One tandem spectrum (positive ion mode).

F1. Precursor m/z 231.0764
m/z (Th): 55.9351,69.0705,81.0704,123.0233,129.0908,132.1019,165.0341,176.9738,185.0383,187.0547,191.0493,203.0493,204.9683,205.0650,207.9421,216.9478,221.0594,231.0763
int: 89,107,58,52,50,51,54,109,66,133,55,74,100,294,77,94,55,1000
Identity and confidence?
Low-mass fragments fit 81.0704 C6H9+. Formula: undetermined. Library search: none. It comes off at 1.2 min.

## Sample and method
Source given for the study: environmental samples
Instrument: Q Exactive HF
Preparation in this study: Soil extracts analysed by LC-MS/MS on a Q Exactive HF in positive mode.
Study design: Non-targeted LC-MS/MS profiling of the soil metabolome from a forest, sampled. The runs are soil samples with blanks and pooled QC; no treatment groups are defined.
Setting: forest
Material: forest soil
Method: positive mode LC-MS/MS, Q Exactive HF
Data set: Tuebingen Forest Soil Meta-Metabolome
MassIVE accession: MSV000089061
